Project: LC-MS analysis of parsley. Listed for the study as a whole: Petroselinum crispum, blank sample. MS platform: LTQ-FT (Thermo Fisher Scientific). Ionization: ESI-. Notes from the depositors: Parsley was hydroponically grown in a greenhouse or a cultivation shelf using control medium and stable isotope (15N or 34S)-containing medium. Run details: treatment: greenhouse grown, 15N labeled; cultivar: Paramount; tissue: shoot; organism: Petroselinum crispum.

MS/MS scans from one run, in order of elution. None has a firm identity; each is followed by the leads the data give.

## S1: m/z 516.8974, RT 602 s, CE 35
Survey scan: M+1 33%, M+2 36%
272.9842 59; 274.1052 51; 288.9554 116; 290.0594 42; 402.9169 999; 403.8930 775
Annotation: Reads as inorganic or metal-containing ion.

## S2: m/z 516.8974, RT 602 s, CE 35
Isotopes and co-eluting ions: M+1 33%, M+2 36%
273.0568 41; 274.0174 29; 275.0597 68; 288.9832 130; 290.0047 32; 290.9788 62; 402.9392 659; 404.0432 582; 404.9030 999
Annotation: Reads as inorganic or metal-containing ion.

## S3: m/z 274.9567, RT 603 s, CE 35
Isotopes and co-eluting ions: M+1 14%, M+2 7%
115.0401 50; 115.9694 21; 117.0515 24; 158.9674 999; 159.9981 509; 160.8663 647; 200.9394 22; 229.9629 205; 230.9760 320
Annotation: Reads as inorganic or metal-containing ion.

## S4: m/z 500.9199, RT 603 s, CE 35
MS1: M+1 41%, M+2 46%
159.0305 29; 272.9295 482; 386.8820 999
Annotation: Reads as inorganic or metal-containing ion. A better scan would help confirm this.

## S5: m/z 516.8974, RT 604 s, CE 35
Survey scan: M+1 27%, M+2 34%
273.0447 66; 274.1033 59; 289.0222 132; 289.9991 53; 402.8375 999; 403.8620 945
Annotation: Reads as inorganic or metal-containing ion.

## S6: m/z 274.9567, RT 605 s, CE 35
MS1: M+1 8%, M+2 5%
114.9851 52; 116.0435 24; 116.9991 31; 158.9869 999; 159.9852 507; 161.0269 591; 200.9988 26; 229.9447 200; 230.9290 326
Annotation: Reads as inorganic or metal-containing ion.

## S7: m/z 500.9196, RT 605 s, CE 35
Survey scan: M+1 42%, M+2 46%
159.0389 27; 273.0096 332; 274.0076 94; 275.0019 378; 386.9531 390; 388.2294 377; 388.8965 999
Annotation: Reads as inorganic or metal-containing ion. A better scan would help confirm this.

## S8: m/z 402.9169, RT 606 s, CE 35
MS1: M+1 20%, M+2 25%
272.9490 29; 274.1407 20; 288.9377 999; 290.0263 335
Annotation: Reads as inorganic or metal-containing ion.

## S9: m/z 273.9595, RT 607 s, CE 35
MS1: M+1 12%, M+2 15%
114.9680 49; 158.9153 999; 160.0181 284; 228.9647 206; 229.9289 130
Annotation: Reads as inorganic or metal-containing ion.

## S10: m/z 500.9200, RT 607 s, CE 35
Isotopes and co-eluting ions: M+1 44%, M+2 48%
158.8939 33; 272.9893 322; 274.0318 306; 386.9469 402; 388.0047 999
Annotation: Reads as inorganic or metal-containing ion. A better scan would help confirm this.

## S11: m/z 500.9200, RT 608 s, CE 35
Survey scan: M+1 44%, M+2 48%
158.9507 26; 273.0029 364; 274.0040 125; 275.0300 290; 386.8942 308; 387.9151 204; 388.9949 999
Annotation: Reads as inorganic or metal-containing ion. A better scan would help confirm this.

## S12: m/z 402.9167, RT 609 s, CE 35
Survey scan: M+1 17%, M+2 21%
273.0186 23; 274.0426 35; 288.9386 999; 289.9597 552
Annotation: Reads as inorganic or metal-containing ion.

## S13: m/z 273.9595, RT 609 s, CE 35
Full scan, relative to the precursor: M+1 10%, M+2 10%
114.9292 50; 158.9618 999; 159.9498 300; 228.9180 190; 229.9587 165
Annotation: Reads as inorganic or metal-containing ion.

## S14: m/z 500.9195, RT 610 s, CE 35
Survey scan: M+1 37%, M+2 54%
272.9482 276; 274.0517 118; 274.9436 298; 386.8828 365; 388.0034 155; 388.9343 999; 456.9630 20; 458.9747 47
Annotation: Reads as inorganic or metal-containing ion.

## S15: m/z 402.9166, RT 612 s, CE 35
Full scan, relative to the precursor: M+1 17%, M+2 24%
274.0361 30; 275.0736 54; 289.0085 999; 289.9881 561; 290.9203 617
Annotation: Reads as inorganic or metal-containing ion. A better scan would help confirm this.

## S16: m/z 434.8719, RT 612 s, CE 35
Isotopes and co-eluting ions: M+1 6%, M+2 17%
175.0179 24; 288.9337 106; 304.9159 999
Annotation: Reads as inorganic or metal-containing ion.

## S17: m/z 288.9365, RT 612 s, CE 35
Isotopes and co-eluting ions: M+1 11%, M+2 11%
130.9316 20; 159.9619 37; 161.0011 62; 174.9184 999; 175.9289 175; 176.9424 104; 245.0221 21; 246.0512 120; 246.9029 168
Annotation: Reads as inorganic or metal-containing ion.

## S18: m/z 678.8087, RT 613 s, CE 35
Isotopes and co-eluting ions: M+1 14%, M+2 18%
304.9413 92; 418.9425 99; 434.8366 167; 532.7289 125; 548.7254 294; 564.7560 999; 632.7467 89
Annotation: Reads as inorganic or metal-containing ion.

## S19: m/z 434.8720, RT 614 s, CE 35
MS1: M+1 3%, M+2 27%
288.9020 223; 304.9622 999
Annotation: Reads as inorganic or metal-containing ion.

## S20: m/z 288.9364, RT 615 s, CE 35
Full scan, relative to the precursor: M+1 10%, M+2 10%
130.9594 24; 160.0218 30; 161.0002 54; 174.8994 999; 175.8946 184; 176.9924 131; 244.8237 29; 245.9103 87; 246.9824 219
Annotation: Reads as inorganic or metal-containing ion.

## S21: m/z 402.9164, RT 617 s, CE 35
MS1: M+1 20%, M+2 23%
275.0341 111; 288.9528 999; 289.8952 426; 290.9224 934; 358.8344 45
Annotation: Reads as inorganic or metal-containing ion.

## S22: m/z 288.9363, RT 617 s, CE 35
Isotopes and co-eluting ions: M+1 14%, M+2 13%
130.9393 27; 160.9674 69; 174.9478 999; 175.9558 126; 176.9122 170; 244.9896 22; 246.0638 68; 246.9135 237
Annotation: Reads as inorganic or metal-containing ion.

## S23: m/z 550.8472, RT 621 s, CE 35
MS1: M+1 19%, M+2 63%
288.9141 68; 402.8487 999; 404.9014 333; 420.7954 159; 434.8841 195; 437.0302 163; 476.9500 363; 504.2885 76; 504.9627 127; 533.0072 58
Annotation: Reads as inorganic or metal-containing ion.

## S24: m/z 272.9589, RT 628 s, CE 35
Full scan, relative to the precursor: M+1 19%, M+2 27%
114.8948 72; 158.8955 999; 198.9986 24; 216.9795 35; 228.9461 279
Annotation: Reads as inorganic or metal-containing ion.

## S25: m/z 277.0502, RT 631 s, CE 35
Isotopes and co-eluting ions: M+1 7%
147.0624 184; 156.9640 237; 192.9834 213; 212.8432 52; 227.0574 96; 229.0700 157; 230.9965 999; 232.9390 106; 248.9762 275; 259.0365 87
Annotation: Ranked ion formulas (unconfirmed): C9H13N2O6S- 0.09.

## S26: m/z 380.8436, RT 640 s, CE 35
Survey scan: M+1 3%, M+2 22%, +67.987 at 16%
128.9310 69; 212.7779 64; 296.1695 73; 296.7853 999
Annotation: Reads as inorganic or metal-containing ion.

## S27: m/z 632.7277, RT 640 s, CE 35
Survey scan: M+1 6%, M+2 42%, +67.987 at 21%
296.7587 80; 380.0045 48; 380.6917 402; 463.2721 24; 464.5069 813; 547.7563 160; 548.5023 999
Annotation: Reads as inorganic or metal-containing ion.

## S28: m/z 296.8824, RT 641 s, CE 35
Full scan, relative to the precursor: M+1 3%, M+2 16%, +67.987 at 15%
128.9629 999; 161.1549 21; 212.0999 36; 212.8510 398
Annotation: Reads as inorganic or metal-containing ion.

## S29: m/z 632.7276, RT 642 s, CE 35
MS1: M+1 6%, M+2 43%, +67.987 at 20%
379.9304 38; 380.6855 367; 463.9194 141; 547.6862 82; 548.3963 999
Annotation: Reads as inorganic or metal-containing ion.

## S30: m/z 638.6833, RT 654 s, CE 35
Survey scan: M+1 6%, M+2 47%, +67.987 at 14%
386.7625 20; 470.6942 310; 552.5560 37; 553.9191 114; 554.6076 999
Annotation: Reads as inorganic or metal-containing ion.
